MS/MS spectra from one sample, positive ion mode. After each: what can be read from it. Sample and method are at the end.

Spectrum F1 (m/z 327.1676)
{"peaks": [[81.0706, 6.51, "C6H9+"], [105.0703, 6.13, "C8H9+"], [107.0857, 6.22, "C8H11+"], [109.1017, 6.54, "C8H13+"], [119.0858, 6.14, "C9H11+"], [121.1014, 7.78, "C9H13+"], [133.1016, 6.79, "C10H13+"], [145.1013, 7.82, "C11H13+"], [147.1169, 8.31, "C11H15+"], [159.1167, 7.25, "C12H15+"], [161.1327, 7.68, "C12H17+"], [171.1170, 5.75, "C13H15+"], [173.1328, 6.88, "C13H17+"], [202.0841, 44.09, "C10H13NNaO2+"], [253.1952, 29.08], [255.2116, 7.07], [309.2220, 6.65], [327.1683, 100.00, "C17H24N2NaO3+ precursor"]]}
Assignment: Ion formula probably C17H24N2NaO3+. This scan alone may not settle the call. Confidence 0.79. It comes off at 3.9 min.

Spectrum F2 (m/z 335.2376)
{"peaks": [[81.0707, 11.22, "C6H9+"], [93.0703, 9.36, "C7H9+"], [95.0861, 10.50, "C7H11+"], [107.0861, 11.07, "C8H11+"], [109.1016, 11.14, "C8H13+"], [119.0859, 11.10, "C9H11+"], [121.1016, 8.42, "C9H13+"], [145.1012, 8.22, "C11H13+"], [147.1169, 9.55, "C11H15+"], [157.1016, 12.07, "C12H13+"], [159.1170, 10.79, "C12H15+"], [209.1327, 13.23, "C16H17+"], [223.1489, 8.30, "C17H19+"], [237.1640, 8.16, "C18H21+ loss of C6H10O"], [253.1589, 7.79, "C18H21O+ loss of C6H10"], [307.2432, 7.79, "C23H31+ loss of CO"], [317.2273, 23.03, "C24H29+ loss of H2O"], [335.2375, 100.00, "C24H31O+ precursor"]]}
Assignment: Ion formula C24H31O+; adduct and structure open. This scan alone may not settle the call. Confidence 0.95. It comes off at 3.9 min.

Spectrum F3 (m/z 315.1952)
{"peaks": [[81.0705, 32.67, "C6H9+"], [93.0704, 32.25, "C7H9+"], [105.0703, 37.10, "C8H9+"], [107.0860, 48.62, "C8H11+"], [109.1016, 32.83, "C8H13+"], [119.0859, 31.40, "C9H11+"], [121.1015, 34.39, "C9H13+"], [133.1014, 49.63, "C10H13+"], [135.1170, 31.54, "C10H15+"], [145.1014, 38.75, "C11H13+"], [147.1169, 68.96, "C11H15+"], [157.1013, 31.43, "C12H13+"], [159.1170, 42.29, "C12H15+"], [175.1120, 44.83, "C12H15O+"], [279.2104, 35.51], [297.1855, 32.90, "C20H25O2+ loss of H2O"], [297.2216, 100.00], [315.1956, 83.70, "C20H27O3+ precursor"]]}
Assignment: Ion formula C20H27O3+; adduct and structure open. Confidence 1.00. It comes off at 4.0 min.

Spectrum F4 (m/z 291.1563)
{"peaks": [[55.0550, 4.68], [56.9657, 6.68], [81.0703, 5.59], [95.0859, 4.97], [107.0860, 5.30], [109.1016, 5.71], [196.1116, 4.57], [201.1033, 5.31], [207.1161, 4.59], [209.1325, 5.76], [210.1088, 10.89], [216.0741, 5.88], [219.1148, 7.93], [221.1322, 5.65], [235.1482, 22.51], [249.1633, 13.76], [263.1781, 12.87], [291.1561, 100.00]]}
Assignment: Ion formula probably C15H24NaO4+. This scan alone may not settle the call. It comes off at 4.0 min.

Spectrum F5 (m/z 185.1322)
{"peaks": [[55.9533, 1.41], [69.0526, 1.72], [69.0709, 2.05, "C5H9+"], [79.0216, 3.14], [84.9604, 5.80], [93.8592, 1.93], [112.1199, 2.23], [120.0343, 1.99], [129.0702, 15.28, "C10H9+ loss of C4H8"], [143.0857, 21.01, "C11H11+ loss of C3H6"], [157.1013, 15.70, "C12H13+ loss of C2H4"], [162.0077, 2.64], [163.1149, 4.03], [170.1092, 4.27, "C13H14+•"], [185.1326, 100.00, "C14H17+ precursor"]]}
Assignment: Ion formula C14H17+; adduct and structure open. This scan alone may not settle the call. Confidence 0.97. It comes off at 4.0 min.

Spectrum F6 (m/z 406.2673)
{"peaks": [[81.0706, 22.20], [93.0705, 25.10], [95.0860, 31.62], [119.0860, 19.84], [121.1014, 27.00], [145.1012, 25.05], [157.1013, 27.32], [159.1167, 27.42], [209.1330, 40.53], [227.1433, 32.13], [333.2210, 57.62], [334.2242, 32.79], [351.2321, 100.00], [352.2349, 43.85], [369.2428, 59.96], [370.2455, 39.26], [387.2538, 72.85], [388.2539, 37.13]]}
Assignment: C24H37O5+; most likely C24H36O5 as [M+H]+. No structure assigned. Likely class: Steroids and steroid derivatives. The selected precursor is its M+1 isotope peak. Confidence 0.71. It comes off at 4.0 min.

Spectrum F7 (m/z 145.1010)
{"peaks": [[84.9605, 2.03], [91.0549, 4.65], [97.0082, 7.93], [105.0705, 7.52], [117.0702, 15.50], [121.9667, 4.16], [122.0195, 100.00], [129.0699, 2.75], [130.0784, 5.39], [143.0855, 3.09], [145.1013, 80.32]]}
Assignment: Ion formula C11H13+; adduct and structure open. Much of the strong signal is not assigned to this ion. It comes off at 4.0 min.

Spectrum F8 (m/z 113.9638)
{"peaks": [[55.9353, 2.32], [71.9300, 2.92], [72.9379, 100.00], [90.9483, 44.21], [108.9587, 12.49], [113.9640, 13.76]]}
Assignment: Probably not a sample metabolite as such: iron adduct ion, FeC2H4NO+. Confidence 0.97. It comes off at 4.0 min.

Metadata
Organism: Rattus norvegicus
Instrument: Q Exactive
Sample metadata: strain: Sprague Dawley; latitude and longitude as deposited: 42.06 N, 87.67 W; time: time point 4; sleep: sleep deprivation; material: feces; extract: methanol-water methanol-water (1:1); treatment: prebiotic diet (GOS and polydextrose); method: C18 reverse phase, positive mode, Q Exactive
Study: ONR Primary - Stool and Plasma
